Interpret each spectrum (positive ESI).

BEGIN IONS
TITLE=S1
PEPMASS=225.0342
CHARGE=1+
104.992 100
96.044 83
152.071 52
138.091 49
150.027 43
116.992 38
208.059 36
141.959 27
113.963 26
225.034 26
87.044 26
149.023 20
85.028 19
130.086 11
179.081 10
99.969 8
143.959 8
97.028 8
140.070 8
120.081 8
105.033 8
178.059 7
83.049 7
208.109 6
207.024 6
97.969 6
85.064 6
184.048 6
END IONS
Low-mass fragments fit 97.028 C5H5O2+, 96.044 C5H6NO+, 85.028 C4H5O2+, 83.049 C5H7O+. No confident formula. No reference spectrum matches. It comes off at 1.2 min.

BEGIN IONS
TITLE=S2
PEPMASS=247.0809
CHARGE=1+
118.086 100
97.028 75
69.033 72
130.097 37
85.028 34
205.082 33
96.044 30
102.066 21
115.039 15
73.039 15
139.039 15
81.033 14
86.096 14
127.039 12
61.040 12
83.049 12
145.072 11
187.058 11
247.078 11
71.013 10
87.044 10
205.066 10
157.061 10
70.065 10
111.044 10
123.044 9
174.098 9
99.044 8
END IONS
Neutral losses: C5H8O4 to 115.039, C6H10O5 to 85.028. Low-mass fragments fit 157.061 C6H9N2O3+, 139.039 C7H7O3+, 127.039 C6H7O3+, 123.044 C7H7O2+, 115.039 C5H7O3+, 111.044 C6H7O2+, 102.066 C3H8N3O+, 99.044 C5H7O2+, 97.028 C5H5O2+, 96.044 C5H6NO+, 87.044 C4H7O2+, 85.028 C4H5O2+, 83.049 C5H7O+, 81.033 C5H5O+, 73.039 C2H5N2O+, 71.013 C3H3O2+, 70.065 C4H8N+, 69.033 C4H5O+. No confident formula. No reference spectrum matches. It comes off at 1.3 min.

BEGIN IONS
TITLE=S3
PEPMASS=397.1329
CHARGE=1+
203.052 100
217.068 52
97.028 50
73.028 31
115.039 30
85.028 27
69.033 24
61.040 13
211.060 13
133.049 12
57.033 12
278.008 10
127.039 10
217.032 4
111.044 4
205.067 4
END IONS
Neutral losses: C12H20O10 to 73.028. Low-mass fragments fit 133.049 C5H9O4+, 127.039 C6H7O3+, 115.039 C5H7O3+, 97.028 C5H5O2+, 85.028 C4H5O2+, 73.028 C3H5O2+, 69.033 C4H5O+, 57.033 C3H5O+. No confident formula. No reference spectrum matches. It comes off at 1.3 min.

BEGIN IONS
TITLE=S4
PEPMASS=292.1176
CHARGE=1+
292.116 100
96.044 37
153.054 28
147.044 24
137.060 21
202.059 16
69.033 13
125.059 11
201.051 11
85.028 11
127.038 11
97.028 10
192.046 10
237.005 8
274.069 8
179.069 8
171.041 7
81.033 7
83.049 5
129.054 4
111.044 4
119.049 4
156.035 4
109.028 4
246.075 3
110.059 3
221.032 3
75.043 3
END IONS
Candidate ion formulas, none certain: C15H18NO5+ 0.67. If right, neutral C15H17NO5, [M+H]+. Under C15H18NO5+: peaks explained: 246.075 C13H12NO4+, 179.069 C10H11O3+, 153.054 C8H9O3+, 147.044 C9H7O2+, 137.060 C8H9O2+, 129.054 C6H9O3+, 127.038 C6H7O3+, 125.059 C7H9O2+, 119.049 C8H7O+, 111.044 C6H7O2+, 110.059 C6H8NO+, 109.028 C6H5O2+, 97.028 C5H5O2+, 96.044 C5H6NO+, 85.028 C4H5O2+, 83.049 C5H7O+, 81.033 C5H5O+, 75.043 C3H7O2+, 69.033 C4H5O+. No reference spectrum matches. It comes off at 1.3 min.

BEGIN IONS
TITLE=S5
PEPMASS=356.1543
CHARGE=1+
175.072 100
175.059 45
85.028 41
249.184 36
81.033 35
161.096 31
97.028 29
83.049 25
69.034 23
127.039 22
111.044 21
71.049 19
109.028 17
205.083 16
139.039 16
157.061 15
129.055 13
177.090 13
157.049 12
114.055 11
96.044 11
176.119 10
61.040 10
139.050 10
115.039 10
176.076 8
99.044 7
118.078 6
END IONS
Ion C13H26NO10+, likely [M+NH4]+ of C13H22O10; structure open. Estimated probability 0.94. It comes off at 1.4 min.
Fragment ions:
  69.034 = C4H5O+
  71.049 = C4H7O+
  81.033 = C5H5O+
  83.049 = C5H7O+
  85.028 = C4H5O2+
  97.028 = C5H5O2+
  99.044 = C5H7O2+
  109.028 = C6H5O2+
  111.044 = C6H7O2+
  115.039 = C5H7O3+
  127.039 = C6H7O3+
  129.055 = C6H9O3+
  139.039 = C7H7O3+
  157.049 = C7H9O4+
  161.096 = C11H13O+
  175.059 = C7H11O5+
  176.119 = C12H16O+•
  177.090 = C11H13O2+

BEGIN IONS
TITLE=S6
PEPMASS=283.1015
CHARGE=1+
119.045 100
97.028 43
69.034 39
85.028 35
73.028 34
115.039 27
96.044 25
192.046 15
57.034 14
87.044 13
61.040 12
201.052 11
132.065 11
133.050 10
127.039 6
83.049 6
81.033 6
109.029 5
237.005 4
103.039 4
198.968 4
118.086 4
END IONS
Low-mass fragments fit 133.050 C5H9O4+, 132.065 C5H10NO3+, 127.039 C6H7O3+, 115.039 C5H7O3+, 109.029 C6H5O2+, 97.028 C5H5O2+, 96.044 C5H6NO+, 87.044 C4H7O2+, 85.028 C4H5O2+, 83.049 C5H7O+, 81.033 C5H5O+, 73.028 C3H5O2+, 69.034 C4H5O+, 57.034 C3H5O+. No confident formula. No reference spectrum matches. It comes off at 1.4 min.

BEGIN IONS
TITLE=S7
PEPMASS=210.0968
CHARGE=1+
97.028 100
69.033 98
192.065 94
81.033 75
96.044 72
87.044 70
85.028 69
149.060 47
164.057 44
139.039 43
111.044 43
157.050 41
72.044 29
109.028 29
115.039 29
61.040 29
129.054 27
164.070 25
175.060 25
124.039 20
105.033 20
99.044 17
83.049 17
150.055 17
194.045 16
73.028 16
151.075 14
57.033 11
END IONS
Best ion formula, uncertain: C7H16NO6+. Estimated probability 0.79. It comes off at 1.4 min.
Fragment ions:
  57.033 = C3H5O+
  69.033 = C4H5O+
  73.028 = C3H5O2+
  81.033 = C5H5O+
  83.049 = C5H7O+
  85.028 = C4H5O2+
  87.044 = C4H7O2+
  97.028 = C5H5O2+
  99.044 = C5H7O2+
  109.028 = C6H5O2+
  111.044 = C6H7O2+ loss of CH9NO4
  115.039 = C5H7O3+ loss of C2H9NO3
  129.054 = C6H9O3+ loss of CH7NO3
  139.039 = C7H7O3+ loss of H9NO3
  157.050 = C7H9O4+ loss of 2 H2O + NH3
  175.060 = C7H11O5+ loss of H2O + NH3

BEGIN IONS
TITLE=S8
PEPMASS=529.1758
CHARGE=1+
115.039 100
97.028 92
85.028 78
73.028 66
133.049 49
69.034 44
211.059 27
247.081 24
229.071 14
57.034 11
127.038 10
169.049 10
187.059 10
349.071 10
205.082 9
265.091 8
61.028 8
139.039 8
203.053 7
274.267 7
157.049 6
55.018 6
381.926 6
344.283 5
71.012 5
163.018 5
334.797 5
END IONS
Best ion formula, uncertain: C20H33O16+. Estimated probability 0.65. It comes off at 1.4 min.
Fragment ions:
  55.018 = C3H3O+
  57.034 = C3H5O+
  61.028 = C2H5O2+
  69.034 = C4H5O+
  71.012 = C3H3O2+
  73.028 = C3H5O2+
  85.028 = C4H5O2+
  97.028 = C5H5O2+
  115.039 = C5H7O3+
  127.038 = C6H7O3+
  133.049 = C5H9O4+
  139.039 = C7H7O3+
  157.049 = C7H9O4+
  169.049 = C8H9O4+
  187.059 = C8H11O5+
  211.059 = C10H11O5+
  229.071 = C10H13O6+
  247.081 = C10H15O7+
  265.091 = C10H17O8+

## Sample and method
The study covers: Bacteria, Fungi
Instrument: Q Exactive Plus
Study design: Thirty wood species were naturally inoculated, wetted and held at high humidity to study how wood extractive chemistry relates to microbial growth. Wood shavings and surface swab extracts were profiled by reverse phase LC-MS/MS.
This injection: material: wood shavings extract; extract: 50% methanol soak; method: reverse phase LC-MS/MS, Q Exactive Plus
Study: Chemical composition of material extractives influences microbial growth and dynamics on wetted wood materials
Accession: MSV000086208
